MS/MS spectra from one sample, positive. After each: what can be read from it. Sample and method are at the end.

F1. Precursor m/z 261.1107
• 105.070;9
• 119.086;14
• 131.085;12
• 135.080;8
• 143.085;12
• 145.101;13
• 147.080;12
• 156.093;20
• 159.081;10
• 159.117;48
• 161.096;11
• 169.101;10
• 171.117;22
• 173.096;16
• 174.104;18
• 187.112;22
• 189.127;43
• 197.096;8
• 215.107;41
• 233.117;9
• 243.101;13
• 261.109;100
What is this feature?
Mass differences fit H2O to 243.101, CO to 233.117, CH2O2 to 215.107, C2H2O3 to 187.112. Fragments with one fitting formula: 171.117 C13H15+, 169.101 C13H13+, 159.117 C12H15+, 145.101 C11H13+, 143.085 C11H11+, 131.085 C10H11+, 119.086 C9H11+, 105.070 C8H9+. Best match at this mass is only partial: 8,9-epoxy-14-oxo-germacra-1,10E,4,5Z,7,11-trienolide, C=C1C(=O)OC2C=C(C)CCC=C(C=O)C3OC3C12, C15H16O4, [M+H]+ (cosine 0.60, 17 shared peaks). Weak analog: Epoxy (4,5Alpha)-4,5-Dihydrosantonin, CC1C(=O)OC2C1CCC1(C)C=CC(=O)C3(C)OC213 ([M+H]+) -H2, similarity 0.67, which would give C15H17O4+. RT 453 s.

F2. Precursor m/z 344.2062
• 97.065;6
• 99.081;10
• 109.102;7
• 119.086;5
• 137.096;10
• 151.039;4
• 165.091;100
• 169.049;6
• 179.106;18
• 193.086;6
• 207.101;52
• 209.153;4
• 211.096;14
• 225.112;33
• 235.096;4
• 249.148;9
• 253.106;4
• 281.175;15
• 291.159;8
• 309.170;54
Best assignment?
Tentatively CC(=O)OC1C=C(CO)C(=O)C(OC(=O)CC(C)C)C1C(C)C or a related isomer (C17H26O6, [M+NH4]+). (p = 0.54). RT 451 s.
Peak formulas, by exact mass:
  m/z 309.170 C17H25O5+
  m/z 291.159 C17H23O4+
  m/z 281.175 C16H25O4+
  m/z 249.148 C15H21O3+
  m/z 225.112 C12H17O4+
  m/z 211.096 C11H15O4+
  m/z 179.106 C11H15O2+
  m/z 169.049 C8H9O4+
  m/z 165.091 C10H13O2+
  m/z 137.096 C9H13O+
  m/z 119.086 C9H11+
  m/z 109.102 C8H13+
  m/z 99.081 C6H11O+
  m/z 97.065 C6H9O+
Ranked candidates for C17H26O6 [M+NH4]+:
  CC(=O)OC1C=C(CO)C(=O)C(OC(=O)CC(C)C)C1C(C)C, p=14%
  CCC(C)C(=O)OC1C=C(CO)C(=O)C(OC(C)=O)C1C(C)C, p=6%
  not listed, p=80%

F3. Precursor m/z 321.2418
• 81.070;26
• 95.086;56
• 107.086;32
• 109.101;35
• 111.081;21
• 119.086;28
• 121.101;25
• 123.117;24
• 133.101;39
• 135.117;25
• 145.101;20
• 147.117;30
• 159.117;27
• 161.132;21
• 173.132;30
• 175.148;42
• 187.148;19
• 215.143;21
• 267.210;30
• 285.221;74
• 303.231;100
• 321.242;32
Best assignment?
Ion C20H33O3+, likely [M+H]+ of C20H32O3; structure open. (p = 0.83). RT 439 s.
Peak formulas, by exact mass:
  m/z 321.242 C20H33O3+ (precursor)
  m/z 285.221 C20H29O+
  m/z 267.210 C20H27+
  m/z 187.148 C14H19+
  m/z 175.148 C13H19+
  m/z 173.132 C13H17+
  m/z 161.132 C12H17+
  m/z 159.117 C12H15+
  m/z 147.117 C11H15+
  m/z 145.101 C11H13+
  m/z 135.117 C10H15+
  m/z 123.117 C9H15+
  m/z 121.101 C9H13+
  m/z 119.086 C9H11+
  m/z 111.081 C7H11O+
  m/z 109.101 C8H13+
  m/z 107.086 C8H11+
  m/z 95.086 C7H11+
  m/z 81.070 C6H9+

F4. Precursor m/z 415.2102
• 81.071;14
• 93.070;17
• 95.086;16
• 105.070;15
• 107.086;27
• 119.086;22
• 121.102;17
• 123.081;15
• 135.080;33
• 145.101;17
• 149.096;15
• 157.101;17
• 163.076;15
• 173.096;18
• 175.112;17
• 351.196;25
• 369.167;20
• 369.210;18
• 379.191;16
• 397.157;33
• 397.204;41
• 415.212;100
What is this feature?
Best ion formula, uncertain: C24H31O6+. (p = 0.59). RT 446 s.
Peak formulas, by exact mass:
  m/z 415.212 C24H31O6+ (precursor)
  m/z 379.191 C24H27O4+
  m/z 351.196 C23H27O3+
  m/z 175.112 C12H15O+
  m/z 173.096 C12H13O+
  m/z 163.076 C10H11O2+
  m/z 157.101 C12H13+
  m/z 149.096 C10H13O+
  m/z 145.101 C11H13+
  m/z 123.081 C8H11O+
  m/z 121.102 C9H13+
  m/z 119.086 C9H11+
  m/z 107.086 C8H11+
  m/z 105.070 C8H9+
  m/z 95.086 C7H11+
  m/z 93.070 C7H9+
  m/z 81.071 C6H9+

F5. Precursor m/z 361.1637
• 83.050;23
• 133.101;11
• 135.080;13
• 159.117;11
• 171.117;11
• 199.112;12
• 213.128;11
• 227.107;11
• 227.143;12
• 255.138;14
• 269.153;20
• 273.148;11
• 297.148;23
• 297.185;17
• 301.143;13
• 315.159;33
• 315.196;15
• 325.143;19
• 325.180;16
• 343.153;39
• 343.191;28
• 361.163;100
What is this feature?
Mass differences fit H2O to 343.153, 2 H2O to 325.143, CH2O2 to 315.159, CH2O2 + H2O to 297.148. Fragments with one fitting formula: 171.117 C13H15+, 159.117 C12H15+, 83.050 C5H7O+. RT 430 s.

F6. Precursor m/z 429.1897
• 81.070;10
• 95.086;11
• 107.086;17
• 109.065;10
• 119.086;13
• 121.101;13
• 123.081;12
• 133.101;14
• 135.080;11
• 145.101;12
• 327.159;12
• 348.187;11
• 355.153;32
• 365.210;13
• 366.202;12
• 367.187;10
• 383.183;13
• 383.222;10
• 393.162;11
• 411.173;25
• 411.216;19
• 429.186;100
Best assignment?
Fragments with one fitting formula: 145.101 C11H13+, 123.081 C8H11O+, 121.101 C9H13+, 119.086 C9H11+, 109.065 C7H9O+, 107.086 C8H11+, 95.086 C7H11+, 81.070 C6H9+. RT 440 s.

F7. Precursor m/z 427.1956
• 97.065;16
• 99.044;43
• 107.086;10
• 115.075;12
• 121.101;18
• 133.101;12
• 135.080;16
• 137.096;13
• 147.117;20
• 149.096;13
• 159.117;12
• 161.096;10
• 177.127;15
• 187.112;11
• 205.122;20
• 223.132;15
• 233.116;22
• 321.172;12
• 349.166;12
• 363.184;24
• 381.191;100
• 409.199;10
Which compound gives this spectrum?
Best ion formula, uncertain: C21H31O9+. (p = 0.82). RT 421 s.
Peak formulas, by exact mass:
  m/z 381.191 C20H29O7+
  m/z 349.166 C19H25O6+
  m/z 205.122 C13H17O2+
  m/z 187.112 C13H15O+
  m/z 177.127 C12H17O+
  m/z 159.117 C12H15+
  m/z 149.096 C10H13O+
  m/z 147.117 C11H15+
  m/z 137.096 C9H13O+
  m/z 121.101 C9H13+
  m/z 115.075 C6H11O2+
  m/z 107.086 C8H11+
  m/z 99.044 C5H7O2+
  m/z 97.065 C6H9O+

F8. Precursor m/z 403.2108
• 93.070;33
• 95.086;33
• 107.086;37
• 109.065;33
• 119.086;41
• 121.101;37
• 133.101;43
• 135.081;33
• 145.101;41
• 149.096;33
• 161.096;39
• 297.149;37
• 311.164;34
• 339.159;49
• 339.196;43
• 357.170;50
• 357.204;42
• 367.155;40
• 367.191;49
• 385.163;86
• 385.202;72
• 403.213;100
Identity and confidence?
Ion formula C23H31O6+; adduct and structure open. (p = 1.00). RT 422 s.
Peak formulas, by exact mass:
  m/z 403.213 C23H31O6+ (precursor)
  m/z 385.202 C23H29O5+
  m/z 367.191 C23H27O4+
  m/z 357.170 C21H25O5+
  m/z 339.196 C22H27O3+
  m/z 339.159 C21H23O4+
  m/z 311.164 C20H23O3+
  m/z 297.149 C19H21O3+
  m/z 149.096 C10H13O+
  m/z 145.101 C11H13+
  m/z 121.101 C9H13+
  m/z 119.086 C9H11+
  m/z 109.065 C7H9O+
  m/z 107.086 C8H11+
  m/z 95.086 C7H11+
  m/z 93.070 C7H9+

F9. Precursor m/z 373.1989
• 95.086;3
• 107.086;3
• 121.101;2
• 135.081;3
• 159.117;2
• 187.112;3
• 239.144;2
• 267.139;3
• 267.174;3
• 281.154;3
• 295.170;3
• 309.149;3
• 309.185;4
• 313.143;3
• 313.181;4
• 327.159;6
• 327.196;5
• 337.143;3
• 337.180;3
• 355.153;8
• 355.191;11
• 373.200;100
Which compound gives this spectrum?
Ion C20H30NaO5+, likely [M+Na]+ of C20H30O5; structure open. This ion alone may not settle the call. (p = 0.73). RT 438 s.
Peak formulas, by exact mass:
  m/z 373.200 C20H30NaO5+ (precursor)
  m/z 313.181 C20H25O3+
  m/z 295.170 C20H23O2+
  m/z 281.154 C19H21O2+
  m/z 267.174 C19H23O+
  m/z 267.139 C18H19O2+
  m/z 239.144 C17H19O+
  m/z 187.112 C13H15O+
  m/z 159.117 C12H15+
  m/z 121.101 C9H13+
  m/z 107.086 C8H11+
  m/z 95.086 C7H11+

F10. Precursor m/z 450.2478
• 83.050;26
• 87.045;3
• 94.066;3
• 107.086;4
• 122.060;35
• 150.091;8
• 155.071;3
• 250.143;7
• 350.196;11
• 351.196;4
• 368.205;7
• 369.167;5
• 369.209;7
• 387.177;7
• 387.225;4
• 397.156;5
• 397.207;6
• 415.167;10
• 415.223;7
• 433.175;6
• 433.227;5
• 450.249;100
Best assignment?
Best ion formula, uncertain: C24H36NO7+. This ion alone may not settle the call. (p = 0.67). RT 424 s.
Peak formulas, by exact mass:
  m/z 450.249 C24H36NO7+ (precursor)
  m/z 387.225 C19H33NO7+•
  m/z 351.196 C23H27O3+
  m/z 350.196 C19H28NO5+
  m/z 250.143 C14H20NO3+
  m/z 155.071 C8H11O3+
  m/z 150.091 C9H12NO+
  m/z 107.086 C8H11+
  m/z 87.045 C4H7O2+
  m/z 83.050 C5H7O+

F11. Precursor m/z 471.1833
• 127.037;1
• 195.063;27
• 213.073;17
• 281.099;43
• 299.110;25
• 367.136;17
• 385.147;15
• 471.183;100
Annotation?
Likely CC(O)CC(=O)OC(C)CC(=O)OC(C)CC(=O)OC(C)CC(=O)OC(C)CC(=O)O (C20H32O11, [M+Na]+). Class: Carboxylic acids and derivatives. (p = 0.77). RT 427 s.
Peak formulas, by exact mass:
  m/z 471.183 C20H32NaO11+ (precursor)
  m/z 385.147 C16H26NaO9+
  m/z 367.136 C16H24NaO8+
  m/z 299.110 C12H20NaO7+
  m/z 281.099 C12H18NaO6+
  m/z 213.073 C8H14NaO5+
  m/z 195.063 C8H12NaO4+
Ranked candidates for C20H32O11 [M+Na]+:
  CC(O)CC(=O)OC(C)CC(=O)OC(C)CC(=O)OC(C)CC(=O)OC(C)CC(=O)O, p=77%
  not listed, p=23%

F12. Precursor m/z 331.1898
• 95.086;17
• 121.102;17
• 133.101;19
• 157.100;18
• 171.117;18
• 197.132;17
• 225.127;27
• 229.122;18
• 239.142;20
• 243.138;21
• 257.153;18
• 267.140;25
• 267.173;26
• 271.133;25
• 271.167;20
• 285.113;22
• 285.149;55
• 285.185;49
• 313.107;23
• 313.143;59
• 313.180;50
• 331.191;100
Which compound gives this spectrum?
Ion formula C20H27O4+; adduct and structure open. (p = 1.00). RT 427 s.
Peak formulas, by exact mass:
  m/z 331.191 C20H27O4+ (precursor)
  m/z 313.180 C20H25O3+
  m/z 285.185 C19H25O2+
  m/z 285.149 C18H21O3+
  m/z 271.133 C17H19O3+
  m/z 243.138 C16H19O2+
  m/z 229.122 C15H17O2+
  m/z 225.127 C16H17O+
  m/z 197.132 C15H17+
  m/z 171.117 C13H15+
  m/z 157.100 C12H13+
  m/z 121.102 C9H13+
  m/z 95.086 C7H11+

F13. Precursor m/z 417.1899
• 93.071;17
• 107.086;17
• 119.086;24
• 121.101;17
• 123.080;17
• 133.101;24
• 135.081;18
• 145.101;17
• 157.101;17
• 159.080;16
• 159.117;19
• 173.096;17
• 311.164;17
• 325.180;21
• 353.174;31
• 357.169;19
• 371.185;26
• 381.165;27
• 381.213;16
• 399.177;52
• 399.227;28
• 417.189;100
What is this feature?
Ion formula C23H29O7+; adduct and structure open. (p = 1.00). RT 419 s.
Peak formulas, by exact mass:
  m/z 417.189 C23H29O7+ (precursor)
  m/z 371.185 C22H27O5+
  m/z 357.169 C21H25O5+
  m/z 353.174 C22H25O4+
  m/z 325.180 C21H25O3+
  m/z 311.164 C20H23O3+
  m/z 173.096 C12H13O+
  m/z 159.117 C12H15+
  m/z 159.080 C11H11O+
  m/z 157.101 C12H13+
  m/z 145.101 C11H13+
  m/z 123.080 C8H11O+
  m/z 121.101 C9H13+
  m/z 119.086 C9H11+
  m/z 107.086 C8H11+
  m/z 93.071 C7H9+

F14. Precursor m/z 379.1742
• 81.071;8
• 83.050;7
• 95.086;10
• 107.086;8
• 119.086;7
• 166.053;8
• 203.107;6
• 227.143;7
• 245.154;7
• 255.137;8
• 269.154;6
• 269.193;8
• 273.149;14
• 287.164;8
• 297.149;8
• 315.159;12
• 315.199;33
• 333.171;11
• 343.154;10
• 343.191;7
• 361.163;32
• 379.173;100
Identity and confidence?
Mass differences fit 2 H2O to 343.154, CH2O2 to 333.171, CH2O2 + H2O to 315.159. Fragments with one fitting formula: 119.086 C9H11+, 107.086 C8H11+, 95.086 C7H11+, 83.050 C5H7O+, 81.071 C6H9+. RT 416 s.

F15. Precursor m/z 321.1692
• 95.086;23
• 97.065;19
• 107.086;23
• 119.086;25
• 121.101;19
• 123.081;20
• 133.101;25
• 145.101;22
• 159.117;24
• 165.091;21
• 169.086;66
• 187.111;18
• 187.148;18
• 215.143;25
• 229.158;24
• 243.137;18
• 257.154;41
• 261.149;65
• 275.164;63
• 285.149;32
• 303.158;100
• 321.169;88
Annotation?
Ion C18H25O5+, likely [M+H]+ of C18H24O5; structure open. (p = 0.88). RT 416 s.
Peak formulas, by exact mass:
  m/z 321.169 C18H25O5+ (precursor)
  m/z 285.149 C18H21O3+
  m/z 275.164 C17H23O3+
  m/z 261.149 C16H21O3+
  m/z 257.154 C17H21O2+
  m/z 243.137 C16H19O2+
  m/z 215.143 C15H19O+
  m/z 187.148 C14H19+
  m/z 187.111 C13H15O+
  m/z 169.086 C9H13O3+
  m/z 165.091 C10H13O2+
  m/z 159.117 C12H15+
  m/z 145.101 C11H13+
  m/z 123.081 C8H11O+
  m/z 121.101 C9H13+
  m/z 119.086 C9H11+
  m/z 107.086 C8H11+
  m/z 97.065 C6H9O+
  m/z 95.086 C7H11+

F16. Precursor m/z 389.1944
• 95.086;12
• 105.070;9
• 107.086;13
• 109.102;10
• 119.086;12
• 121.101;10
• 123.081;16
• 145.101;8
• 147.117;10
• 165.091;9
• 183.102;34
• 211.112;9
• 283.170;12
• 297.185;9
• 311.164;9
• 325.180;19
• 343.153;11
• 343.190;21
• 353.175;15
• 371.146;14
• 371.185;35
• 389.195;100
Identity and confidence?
Ion C22H29O6+, likely [M+H]+ of C22H28O6; structure open. (p = 0.76). RT 441 s.
Peak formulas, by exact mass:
  m/z 389.195 C22H29O6+ (precursor)
  m/z 371.185 C22H27O5+
  m/z 353.175 C22H25O4+
  m/z 343.190 C21H27O4+
  m/z 325.180 C21H25O3+
  m/z 311.164 C20H23O3+
  m/z 297.185 C20H25O2+
  m/z 283.170 C19H23O2+
  m/z 211.112 C15H15O+
  m/z 183.102 C10H15O3+
  m/z 165.091 C10H13O2+
  m/z 147.117 C11H15+
  m/z 145.101 C11H13+
  m/z 123.081 C8H11O+
  m/z 121.101 C9H13+
  m/z 119.086 C9H11+
  m/z 109.102 C8H13+
  m/z 107.086 C8H11+
  m/z 105.070 C8H9+
  m/z 95.086 C7H11+

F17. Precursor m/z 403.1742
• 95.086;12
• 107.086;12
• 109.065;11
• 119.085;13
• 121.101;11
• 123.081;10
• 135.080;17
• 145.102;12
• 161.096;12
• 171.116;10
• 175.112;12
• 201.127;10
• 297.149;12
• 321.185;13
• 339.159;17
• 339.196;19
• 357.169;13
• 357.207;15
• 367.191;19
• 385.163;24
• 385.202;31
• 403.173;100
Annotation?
Ion formula C22H27O7+; adduct and structure open. This scan alone may not settle the call. (p = 0.93). RT 425 s.
Peak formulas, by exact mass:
  m/z 403.173 C22H27O7+ (precursor)
  m/z 339.159 C21H23O4+
  m/z 297.149 C19H21O3+
  m/z 201.127 C14H17O+
  m/z 175.112 C12H15O+
  m/z 171.116 C13H15+
  m/z 145.102 C11H13+
  m/z 123.081 C8H11O+
  m/z 121.101 C9H13+
  m/z 119.085 C9H11+
  m/z 109.065 C7H9O+
  m/z 107.086 C8H11+
  m/z 95.086 C7H11+

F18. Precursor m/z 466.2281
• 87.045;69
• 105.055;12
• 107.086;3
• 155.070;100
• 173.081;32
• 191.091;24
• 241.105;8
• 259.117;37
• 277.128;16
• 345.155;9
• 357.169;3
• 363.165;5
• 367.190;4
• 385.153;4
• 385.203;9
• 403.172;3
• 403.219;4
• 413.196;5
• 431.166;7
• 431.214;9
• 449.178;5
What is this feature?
Likely CC(O)CC(=O)OC(C)CC(=O)OC(C)CC(=O)OC(C)CC(=O)OC(C)CC(=O)O (C20H32O11, [M+NH4]+). (p = 0.72). RT 428 s.
Peak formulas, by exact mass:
  m/z 363.165 C16H27O9+
  m/z 345.155 C16H25O8+
  m/z 277.128 C12H21O7+
  m/z 259.117 C12H19O6+
  m/z 191.091 C8H15O5+
  m/z 173.081 C8H13O4+
  m/z 155.070 C8H11O3+
  m/z 105.055 C4H9O3+
  m/z 87.045 C4H7O2+
Ranked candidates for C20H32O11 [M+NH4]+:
  CC(O)CC(=O)OC(C)CC(=O)OC(C)CC(=O)OC(C)CC(=O)OC(C)CC(=O)O, p=72%
  not listed, p=28%

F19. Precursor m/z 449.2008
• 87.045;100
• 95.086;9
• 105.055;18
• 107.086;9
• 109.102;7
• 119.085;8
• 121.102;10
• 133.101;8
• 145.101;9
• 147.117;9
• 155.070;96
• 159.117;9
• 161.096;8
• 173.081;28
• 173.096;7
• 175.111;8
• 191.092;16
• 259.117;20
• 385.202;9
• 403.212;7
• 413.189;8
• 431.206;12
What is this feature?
Tentatively CC(O)CC(=O)OC(C)CC(=O)OC(C)CC(=O)OC(C)CC(=O)OC(C)CC(=O)O or a related isomer (C20H32O11, [M+H]+). Class: Carboxylic acids and derivatives. (p = 0.51). RT 426 s.
Peak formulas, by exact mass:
  m/z 259.117 C12H19O6+
  m/z 191.092 C8H15O5+
  m/z 175.111 C12H15O+
  m/z 173.096 C12H13O+
  m/z 173.081 C8H13O4+
  m/z 159.117 C12H15+
  m/z 155.070 C8H11O3+
  m/z 147.117 C11H15+
  m/z 145.101 C11H13+
  m/z 121.102 C9H13+
  m/z 119.085 C9H11+
  m/z 109.102 C8H13+
  m/z 107.086 C8H11+
  m/z 105.055 C4H9O3+
  m/z 95.086 C7H11+
  m/z 87.045 C4H7O2+
Ranked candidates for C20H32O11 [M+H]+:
  CC(O)CC(=O)OC(C)CC(=O)OC(C)CC(=O)OC(C)CC(=O)OC(C)CC(=O)O, p=31%
  not listed, p=69%

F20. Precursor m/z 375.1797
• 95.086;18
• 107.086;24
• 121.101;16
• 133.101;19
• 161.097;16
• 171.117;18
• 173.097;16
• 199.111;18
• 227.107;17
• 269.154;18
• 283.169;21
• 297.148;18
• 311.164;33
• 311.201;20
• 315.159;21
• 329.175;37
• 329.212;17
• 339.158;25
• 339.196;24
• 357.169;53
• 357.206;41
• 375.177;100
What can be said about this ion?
Mass differences fit CH2O2 to 329.175, C2H4O2 to 315.159, CH2O2 + H2O to 311.164. Fragments with one fitting formula: 171.117 C13H15+, 121.101 C9H13+, 107.086 C8H11+, 95.086 C7H11+. RT 448 s.

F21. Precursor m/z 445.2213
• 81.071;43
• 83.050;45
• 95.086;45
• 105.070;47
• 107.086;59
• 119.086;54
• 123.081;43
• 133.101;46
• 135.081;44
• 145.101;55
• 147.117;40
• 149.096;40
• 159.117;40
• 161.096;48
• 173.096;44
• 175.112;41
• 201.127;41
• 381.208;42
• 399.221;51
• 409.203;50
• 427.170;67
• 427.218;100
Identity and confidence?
Ion C25H33O7+, likely [M+H]+ of C25H32O7; structure open. (p = 0.84). RT 426 s.
Peak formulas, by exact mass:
  m/z 381.208 C24H29O4+
  m/z 201.127 C14H17O+
  m/z 175.112 C12H15O+
  m/z 173.096 C12H13O+
  m/z 159.117 C12H15+
  m/z 149.096 C10H13O+
  m/z 147.117 C11H15+
  m/z 145.101 C11H13+
  m/z 123.081 C8H11O+
  m/z 119.086 C9H11+
  m/z 107.086 C8H11+
  m/z 105.070 C8H9+
  m/z 95.086 C7H11+
  m/z 83.050 C5H7O+
  m/z 81.071 C6H9+
Ranked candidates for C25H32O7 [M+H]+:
  Insuetolide B, CC1(C)OC(=O)C=CC2(C)C1CCC13CC4(C)C(=O)C(C)(CC12)C1(COC(=O)C1C4O)O3, p=7%
  Brasilianoid F, C=C1C2(C)CC3C4(C)C(O)C5CC(C)(OC5=O)C4CCC3(C)C13C(=O)OC(C)C3(O)C2=O, p=3%
  not listed, p=90%

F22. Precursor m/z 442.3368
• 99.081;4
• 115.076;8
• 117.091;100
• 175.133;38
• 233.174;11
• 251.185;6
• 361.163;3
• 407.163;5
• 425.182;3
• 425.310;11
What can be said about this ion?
Likely PPG (7), CC(O)COC(C)COC(C)COC(C)COC(C)COC(C)COC(C)CO (C21H44O8, [M+NH4]+). (p = 0.73). RT 417 s.
Peak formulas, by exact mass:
  m/z 233.174 C12H25O4+
  m/z 175.133 C9H19O3+
  m/z 117.091 C6H13O2+
  m/z 115.076 C6H11O2+
Ranked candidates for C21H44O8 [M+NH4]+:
  PPG (7), CC(O)COC(C)COC(C)COC(C)COC(C)COC(C)COC(C)CO, p=73%
  CC(O)COCC(C)OCC(C)OCC(C)OCC(C)OCC(C)OCC(C)O, p=4%
  not listed, p=23%

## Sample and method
Source given for the study: environmental samples
Mass spectrometer: Q Exactive
Preparation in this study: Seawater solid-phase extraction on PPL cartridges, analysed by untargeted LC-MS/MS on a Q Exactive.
Material: coastal sea water DOM
Extract: PPL solid-phase extraction
Study: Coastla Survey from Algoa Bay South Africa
